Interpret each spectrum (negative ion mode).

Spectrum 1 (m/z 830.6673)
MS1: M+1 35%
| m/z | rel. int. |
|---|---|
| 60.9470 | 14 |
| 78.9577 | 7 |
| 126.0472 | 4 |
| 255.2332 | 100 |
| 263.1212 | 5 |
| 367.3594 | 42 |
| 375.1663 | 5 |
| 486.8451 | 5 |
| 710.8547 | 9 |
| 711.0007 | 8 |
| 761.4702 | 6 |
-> A weak lead: PE 42:0, C47H94NO8P, [M-H]-. This ion alone may not settle the call. RT 13.1 min.
Assigned peaks: 255.2332 = C16H31O2-; 367.3594 = C24H47O2-

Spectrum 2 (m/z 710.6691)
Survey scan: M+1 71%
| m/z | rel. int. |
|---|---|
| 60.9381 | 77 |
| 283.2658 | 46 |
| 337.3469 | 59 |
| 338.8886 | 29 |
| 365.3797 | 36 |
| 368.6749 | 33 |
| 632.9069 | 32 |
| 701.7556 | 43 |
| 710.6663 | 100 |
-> Tentative composition C44H88NO5-. This scan alone may not settle the call. RT 13.3 min.

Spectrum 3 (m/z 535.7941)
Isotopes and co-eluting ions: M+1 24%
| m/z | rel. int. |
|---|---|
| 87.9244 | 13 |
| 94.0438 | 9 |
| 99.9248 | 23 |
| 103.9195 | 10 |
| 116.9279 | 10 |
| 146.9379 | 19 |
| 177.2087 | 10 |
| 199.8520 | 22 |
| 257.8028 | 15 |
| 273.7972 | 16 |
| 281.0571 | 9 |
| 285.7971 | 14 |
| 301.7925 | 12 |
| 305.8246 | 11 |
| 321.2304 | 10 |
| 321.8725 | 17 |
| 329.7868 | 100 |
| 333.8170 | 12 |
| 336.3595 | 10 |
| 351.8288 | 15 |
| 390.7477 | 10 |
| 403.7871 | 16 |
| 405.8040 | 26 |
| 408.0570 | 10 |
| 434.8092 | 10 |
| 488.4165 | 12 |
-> Likely inorganic or metal-containing ion. RT 13.4 min.

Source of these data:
Source: Danio rerio
Instrument: Thermo Q Exactive HF-X Orbitrap
Method: reversed phase C18, positive/negative switching, lipidomics
Material: muscle
Time: 4 weeks
Genotype: tango2 mutant
Run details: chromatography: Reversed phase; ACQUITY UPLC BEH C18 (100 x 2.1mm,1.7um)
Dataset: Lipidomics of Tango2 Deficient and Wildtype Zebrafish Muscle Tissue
